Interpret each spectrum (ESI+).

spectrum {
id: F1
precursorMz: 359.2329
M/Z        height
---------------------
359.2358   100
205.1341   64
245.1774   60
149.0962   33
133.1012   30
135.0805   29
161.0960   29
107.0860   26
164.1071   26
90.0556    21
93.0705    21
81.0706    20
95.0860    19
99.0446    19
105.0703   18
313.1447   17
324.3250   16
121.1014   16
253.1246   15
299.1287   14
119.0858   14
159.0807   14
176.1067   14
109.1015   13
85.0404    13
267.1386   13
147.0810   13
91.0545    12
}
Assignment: Best ion formula, uncertain: C21H31N2O3+. Estimated probability 0.56. tR 357 s.
Peak assignments: 81.0706: C6H9+ | 85.0404: C3H5N2O+ | 90.0556: C3H8NO2+ | 91.0545: C7H7+ | 93.0705: C7H9+ | 95.0860: C7H11+ | 99.0446: C5H7O2+ | 105.0703: C8H9+ | 107.0860: C8H11+ | 109.1015: C8H13+ | 119.0858: C9H11+ | 135.0805: C9H11O+ | 147.0810: C10H11O+ | 149.0962: C10H13O+ | 159.0807: C11H11O+ | 161.0960: C11H13O+ | 164.1071: C10H14NO+ | 176.1067: C11H14NO+ | 205.1341: C12H17N2O+ | 245.1774: C16H23NO+• | 267.1386: C18H19O2+ | 359.2358: C21H31N2O3+ (precursor)

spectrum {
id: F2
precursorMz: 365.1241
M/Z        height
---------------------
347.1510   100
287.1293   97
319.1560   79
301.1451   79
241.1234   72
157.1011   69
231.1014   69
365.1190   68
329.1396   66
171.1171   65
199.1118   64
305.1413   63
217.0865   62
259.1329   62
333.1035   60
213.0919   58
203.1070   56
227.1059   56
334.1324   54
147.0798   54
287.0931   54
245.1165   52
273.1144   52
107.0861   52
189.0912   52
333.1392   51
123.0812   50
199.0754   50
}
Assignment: Probably not a sample metabolite as such: calcium adduct ion, CaC13H24N3O5Na+. Estimated probability 0.63. tR 358 s.

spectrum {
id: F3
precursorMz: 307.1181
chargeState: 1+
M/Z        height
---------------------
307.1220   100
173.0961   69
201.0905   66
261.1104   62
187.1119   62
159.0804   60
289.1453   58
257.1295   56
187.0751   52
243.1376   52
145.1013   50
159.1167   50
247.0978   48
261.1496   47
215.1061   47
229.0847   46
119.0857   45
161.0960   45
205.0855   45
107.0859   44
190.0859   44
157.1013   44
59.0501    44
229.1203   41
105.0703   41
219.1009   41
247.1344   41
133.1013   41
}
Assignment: Likely formula C16H18O6 ([M+H]+, ion C16H19O6+). Estimated probability 0.86. tR 359 s.
Peak assignments: 59.0501: C3H7O+ | 105.0703: C8H9+ | 107.0859: C8H11+ | 119.0857: C9H11+ | 145.1013: C11H13+ | 157.1013: C12H13+ | 159.0804: C11H11O+ | 159.1167: C12H15+ | 161.0960: C11H13O+ | 173.0961: C12H13O+ | 187.0751: C12H11O2+ | 187.1119: C13H15O+ | 247.0978: C14H15O4+ | 307.1220: C16H19O6+ (precursor)

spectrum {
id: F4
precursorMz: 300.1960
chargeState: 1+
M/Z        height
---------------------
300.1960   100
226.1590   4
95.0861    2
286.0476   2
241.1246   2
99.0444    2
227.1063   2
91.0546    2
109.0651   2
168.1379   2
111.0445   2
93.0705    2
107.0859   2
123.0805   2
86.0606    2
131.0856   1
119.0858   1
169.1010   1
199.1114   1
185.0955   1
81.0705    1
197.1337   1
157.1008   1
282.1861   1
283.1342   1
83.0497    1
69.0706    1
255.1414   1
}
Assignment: Likely formula C19H25NO2 ([M+H]+, ion C19H26NO2+). Estimated probability 0.78. tR 360 s.
Peak assignments: 69.0706: C5H9+ | 81.0705: C6H9+ | 83.0497: C5H7O+ | 86.0606: C4H8NO+ | 91.0546: C7H7+ | 93.0705: C7H9+ | 95.0861: C7H11+ | 99.0444: C5H7O2+ | 107.0859: C8H11+ | 109.0651: C7H9O+ | 111.0445: C6H7O2+ | 119.0858: C9H11+ | 131.0856: C10H11+ | 157.1008: C12H13+ | 168.1379: C10H18NO+ | 169.1010: C13H13+ | 197.1337: C15H17+ | 199.1114: C14H15O+ | 226.1590: C16H20N+ | 282.1861: C19H24NO+ | 300.1960: C19H26NO2+ (precursor)

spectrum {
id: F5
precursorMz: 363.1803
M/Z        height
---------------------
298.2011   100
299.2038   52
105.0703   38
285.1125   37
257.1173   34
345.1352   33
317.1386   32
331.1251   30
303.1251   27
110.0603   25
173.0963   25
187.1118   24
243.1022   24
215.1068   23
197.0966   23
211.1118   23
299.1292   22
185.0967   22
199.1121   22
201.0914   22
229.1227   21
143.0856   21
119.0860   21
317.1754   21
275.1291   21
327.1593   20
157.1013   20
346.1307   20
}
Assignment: Likely formula C20H26O6 ([M+H]+, ion C20H27O6+). Estimated probability 0.91. tR 361 s.
Peak assignments: 105.0703: C8H9+ | 119.0860: C9H11+ | 143.0856: C11H11+ | 157.1013: C12H13+ | 173.0963: C12H13O+ | 185.0967: C13H13O+ | 187.1118: C13H15O+ | 197.0966: C14H13O+ | 199.1121: C14H15O+ | 201.0914: C13H13O2+ | 211.1118: C15H15O+ | 215.1068: C14H15O2+ | 229.1227: C15H17O2+ | 243.1022: C15H15O3+ | 257.1173: C16H17O3+ | 275.1291: C16H19O4+ | 285.1125: C17H17O4+ | 299.1292: C18H19O4+ | 317.1386: C18H21O5+ | 317.1754: C19H25O4+ | 327.1593: C20H23O4+

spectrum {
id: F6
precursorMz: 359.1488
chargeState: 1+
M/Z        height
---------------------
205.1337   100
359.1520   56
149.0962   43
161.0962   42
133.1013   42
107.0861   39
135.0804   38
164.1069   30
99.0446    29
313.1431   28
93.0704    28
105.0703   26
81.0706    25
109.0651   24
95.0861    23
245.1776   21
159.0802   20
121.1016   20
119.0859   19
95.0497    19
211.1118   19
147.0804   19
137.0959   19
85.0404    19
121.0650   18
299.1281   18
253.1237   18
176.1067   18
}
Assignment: Likely formula C20H22O6 ([M+H]+, ion C20H23O6+). Estimated probability 0.77. tR 362 s.
Candidates for C20H22O6 [M+H]+, with the chance of each: Triptonide, CC(C)C12OC1C1OC13C1(C)CCC4=C(COC4=O)C1CC1OC13C2=O (0.12) | not listed (0.88)
Peak assignments: 81.0706: C6H9+ | 93.0704: C7H9+ | 95.0497: C6H7O+ | 95.0861: C7H11+ | 99.0446: C5H7O2+ | 105.0703: C8H9+ | 107.0861: C8H11+ | 109.0651: C7H9O+ | 119.0859: C9H11+ | 121.0650: C8H9O+ | 135.0804: C9H11O+ | 137.0959: C9H13O+ | 147.0804: C10H11O+ | 149.0962: C10H13O+ | 159.0802: C11H11O+ | 161.0962: C11H13O+ | 211.1118: C15H15O+ | 253.1237: C17H17O2+ | 299.1281: C18H19O4+ | 313.1431: C19H21O4+ | 359.1520: C20H23O6+ (precursor)

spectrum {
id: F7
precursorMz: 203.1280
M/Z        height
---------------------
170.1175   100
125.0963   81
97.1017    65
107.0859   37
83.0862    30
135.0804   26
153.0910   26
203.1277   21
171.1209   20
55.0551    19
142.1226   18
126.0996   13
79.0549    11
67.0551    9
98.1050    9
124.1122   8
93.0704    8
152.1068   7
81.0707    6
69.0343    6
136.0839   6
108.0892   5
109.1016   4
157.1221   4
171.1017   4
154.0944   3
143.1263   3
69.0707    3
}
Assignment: Ion formula C10H19O4+; adduct and structure open. Estimated probability 1.00. tR 363 s.
Peak assignments: 55.0551: C4H7+ | 67.0551: C5H7+ | 69.0343: C4H5O+ | 79.0549: C6H7+ | 81.0707: C6H9+ | 83.0862: C6H11+ | 93.0704: C7H9+ | 97.1017: C7H13+ | 107.0859: C8H11+ | 109.1016: C8H13+ | 125.0963: C8H13O+ | 135.0804: C9H11O+ | 153.0910: C9H13O2+ | 157.1221: C9H17O2+ | 203.1277: C10H19O4+ (precursor)

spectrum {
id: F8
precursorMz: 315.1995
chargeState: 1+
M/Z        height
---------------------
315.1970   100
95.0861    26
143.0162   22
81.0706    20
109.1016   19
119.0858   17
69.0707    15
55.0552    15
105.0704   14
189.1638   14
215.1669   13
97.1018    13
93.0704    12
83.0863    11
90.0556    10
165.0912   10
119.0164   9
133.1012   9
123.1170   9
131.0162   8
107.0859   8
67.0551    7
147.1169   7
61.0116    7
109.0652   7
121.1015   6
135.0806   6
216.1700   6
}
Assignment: By mass alone: 123.1170 C9H15+, 109.1016 C8H13+, 109.0652 C7H9O+, 107.0859 C8H11+, 105.0704 C8H9+, 97.1018 C7H13+, 95.0861 C7H11+, 93.0704 C7H9+, 90.0556 C3H8NO2+, 83.0863 C6H11+, 81.0706 C6H9+, 69.0707 C5H9+, 67.0551 C5H7+. No formula scored well. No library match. tR 363 s.

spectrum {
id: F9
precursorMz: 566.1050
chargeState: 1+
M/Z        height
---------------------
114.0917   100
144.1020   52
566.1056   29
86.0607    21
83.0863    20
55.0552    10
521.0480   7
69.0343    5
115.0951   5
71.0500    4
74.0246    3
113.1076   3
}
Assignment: By mass alone: 114.0917 C6H12NO+, 86.0607 C4H8NO+, 83.0863 C6H11+, 69.0343 C4H5O+. No formula scored well. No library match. tR 364 s.

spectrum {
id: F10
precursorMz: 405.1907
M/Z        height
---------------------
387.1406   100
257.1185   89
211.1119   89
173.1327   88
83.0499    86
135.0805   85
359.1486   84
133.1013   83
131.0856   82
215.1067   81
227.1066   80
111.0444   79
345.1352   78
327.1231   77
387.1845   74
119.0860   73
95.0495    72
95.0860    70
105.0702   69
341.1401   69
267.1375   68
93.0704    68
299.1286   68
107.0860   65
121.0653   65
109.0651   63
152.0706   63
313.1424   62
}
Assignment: Likely formula C22H28O7 ([M+H]+, ion C22H29O7+). Estimated probability 0.91. tR 364 s.
Candidates for C22H28O7 [M+H]+, with the chance of each: C=C(C)C1CCC2=CC(CC3(C)CC(=O)C(O3)C(C(=O)OCC)C(=O)C1)OC2=O (0.08) | CCOC1C2(C(C)(C)O)OC2C2OC23C2(C)CCC4=C(COC4=O)C2CC2OC213 (0.06) | not listed (0.86)
Peak assignments: 83.0499: C5H7O+ | 93.0704: C7H9+ | 95.0495: C6H7O+ | 95.0860: C7H11+ | 105.0702: C8H9+ | 107.0860: C8H11+ | 109.0651: C7H9O+ | 111.0444: C6H7O2+ | 119.0860: C9H11+ | 121.0653: C8H9O+ | 131.0856: C10H11+ | 135.0805: C9H11O+ | 173.1327: C13H17+ | 211.1119: C15H15O+ | 215.1067: C14H15O2+ | 227.1066: C15H15O2+ | 257.1185: C16H17O3+ | 299.1286: C18H19O4+ | 327.1231: C19H19O5+ | 341.1401: C20H21O5+ | 345.1352: C19H21O6+ | 359.1486: C20H23O6+

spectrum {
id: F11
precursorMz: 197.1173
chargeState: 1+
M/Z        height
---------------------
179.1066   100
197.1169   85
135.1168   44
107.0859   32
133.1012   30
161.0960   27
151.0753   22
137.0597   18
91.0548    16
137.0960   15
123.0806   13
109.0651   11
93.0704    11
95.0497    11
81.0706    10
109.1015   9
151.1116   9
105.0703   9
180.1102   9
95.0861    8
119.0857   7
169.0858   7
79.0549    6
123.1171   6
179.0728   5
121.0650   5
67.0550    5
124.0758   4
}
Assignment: [M+H]+ of C11H16O3, probably Loliolide, CC1(C)CC(O)CC2(C)OC(=O)C=C12. Likely class: Benzofurans. Estimated probability 0.83. tR 365 s.
Candidates for C11H16O3 [M+H]+, with the chance of each: Loliolide, CC1(C)CC(O)CC2(C)OC(=O)C=C12 (0.83) | not listed (0.17)
Peak assignments: 67.0550: C5H7+ | 79.0549: C6H7+ | 81.0706: C6H9+ | 91.0548: C7H7+ | 93.0704: C7H9+ | 95.0497: C6H7O+ | 95.0861: C7H11+ | 105.0703: C8H9+ | 107.0859: C8H11+ | 109.0651: C7H9O+ | 109.1015: C8H13+ | 119.0857: C9H11+ | 121.0650: C8H9O+ | 123.1171: C9H15+ | 135.1168: C10H15+ | 137.0597: C8H9O2+ | 137.0960: C9H13O+ | 151.0753: C9H11O2+ | 151.1116: C10H15O+ | 161.0960: C11H13O+ | 169.0858: C9H13O3+ | 179.1066: C11H15O2+ | 197.1169: C11H17O3+ (precursor)

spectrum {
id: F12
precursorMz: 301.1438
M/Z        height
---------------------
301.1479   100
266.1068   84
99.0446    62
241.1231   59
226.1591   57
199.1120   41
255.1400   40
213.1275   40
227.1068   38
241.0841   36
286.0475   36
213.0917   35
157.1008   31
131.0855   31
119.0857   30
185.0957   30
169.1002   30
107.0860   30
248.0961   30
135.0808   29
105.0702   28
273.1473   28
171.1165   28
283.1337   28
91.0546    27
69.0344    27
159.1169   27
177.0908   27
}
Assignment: Best ion formula, uncertain: C18H21O4+. Estimated probability 0.82. tR 366 s.
Peak assignments: 69.0344: C4H5O+ | 91.0546: C7H7+ | 99.0446: C5H7O2+ | 105.0702: C8H9+ | 107.0860: C8H11+ | 119.0857: C9H11+ | 131.0855: C10H11+ | 135.0808: C9H11O+ | 157.1008: C12H13+ | 159.1169: C12H15+ | 171.1165: C13H15+ | 177.0908: C11H13O2+ | 199.1120: C14H15O+ | 213.0917: C14H13O2+ | 213.1275: C15H17O+ | 227.1068: C15H15O2+ | 241.1231: C16H17O2+ | 283.1337: C18H19O3+ | 301.1479: C18H21O4+ (precursor)

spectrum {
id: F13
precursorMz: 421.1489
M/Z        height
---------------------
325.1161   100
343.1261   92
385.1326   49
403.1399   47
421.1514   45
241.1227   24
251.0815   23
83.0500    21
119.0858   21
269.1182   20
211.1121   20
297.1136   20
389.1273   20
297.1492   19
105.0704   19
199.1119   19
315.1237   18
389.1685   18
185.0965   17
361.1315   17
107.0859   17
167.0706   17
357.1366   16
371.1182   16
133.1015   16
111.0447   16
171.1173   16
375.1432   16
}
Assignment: Likely formula C21H24O9 ([M+H]+, ion C21H25O9+). A better scan would help confirm this. Estimated probability 0.78. tR 366 s.
Peak assignments: 83.0500: C5H7O+ | 105.0704: C8H9+ | 107.0859: C8H11+ | 111.0447: C6H7O2+ | 119.0858: C9H11+ | 167.0706: C9H11O3+ | 171.1173: C13H15+ | 185.0965: C13H13O+ | 199.1119: C14H15O+ | 211.1121: C15H15O+ | 241.1227: C16H17O2+ | 269.1182: C17H17O3+ | 297.1136: C18H17O4+ | 297.1492: C19H21O3+ | 315.1237: C18H19O5+ | 403.1399: C21H23O8+ | 421.1514: C21H25O9+ (precursor)

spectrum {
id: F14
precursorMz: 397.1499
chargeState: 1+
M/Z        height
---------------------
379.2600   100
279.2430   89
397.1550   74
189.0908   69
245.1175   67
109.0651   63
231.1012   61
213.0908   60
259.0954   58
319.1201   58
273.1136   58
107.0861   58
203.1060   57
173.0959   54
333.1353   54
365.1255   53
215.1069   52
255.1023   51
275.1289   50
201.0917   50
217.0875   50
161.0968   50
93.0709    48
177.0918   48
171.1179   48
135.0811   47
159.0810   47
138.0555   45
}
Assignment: Likely formula C19H24O9 ([M+H]+, ion C19H25O9+). Estimated probability 0.86. tR 367 s.
Peak assignments: 93.0709: C7H9+ | 107.0861: C8H11+ | 109.0651: C7H9O+ | 135.0811: C9H11O+ | 159.0810: C11H11O+ | 161.0968: C11H13O+ | 171.1179: C13H15+ | 173.0959: C12H13O+ | 177.0918: C11H13O2+ | 189.0908: C12H13O2+ | 201.0917: C13H13O2+ | 213.0908: C14H13O2+ | 215.1069: C14H15O2+ | 217.0875: C13H13O3+ | 245.1175: C15H17O3+ | 255.1023: C16H15O3+ | 273.1136: C16H17O4+ | 275.1289: C16H19O4+ | 333.1353: C18H21O6+ | 365.1255: C18H21O8+ | 397.1550: C19H25O9+ (precursor)

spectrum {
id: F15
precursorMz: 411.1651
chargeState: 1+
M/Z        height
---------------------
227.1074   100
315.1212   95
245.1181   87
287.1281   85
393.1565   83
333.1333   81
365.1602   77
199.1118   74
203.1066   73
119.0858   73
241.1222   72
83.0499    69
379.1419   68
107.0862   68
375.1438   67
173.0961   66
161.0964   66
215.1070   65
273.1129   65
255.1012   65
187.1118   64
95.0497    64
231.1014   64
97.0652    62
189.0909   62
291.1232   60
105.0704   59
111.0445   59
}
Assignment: Likely formula C20H26O9 ([M+H]+, ion C20H27O9+). Estimated probability 0.87. tR 369 s.
Peak assignments: 83.0499: C5H7O+ | 95.0497: C6H7O+ | 97.0652: C6H9O+ | 105.0704: C8H9+ | 107.0862: C8H11+ | 111.0445: C6H7O2+ | 119.0858: C9H11+ | 161.0964: C11H13O+ | 173.0961: C12H13O+ | 187.1118: C13H15O+ | 189.0909: C12H13O2+ | 199.1118: C14H15O+ | 203.1066: C13H15O2+ | 215.1070: C14H15O2+ | 227.1074: C15H15O2+ | 231.1014: C14H15O3+ | 241.1222: C16H17O2+ | 245.1181: C15H17O3+ | 273.1129: C16H17O4+ | 287.1281: C17H19O4+ | 291.1232: C16H19O5+ | 333.1333: C18H21O6+ | 365.1602: C19H25O7+ | 375.1438: C20H23O7+ | 393.1565: C20H25O8+

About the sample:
Listed for the study as a whole: Synechococcus, environmental samples
Instrument: Q Exactive
Method: Pos mode, MS2
Study: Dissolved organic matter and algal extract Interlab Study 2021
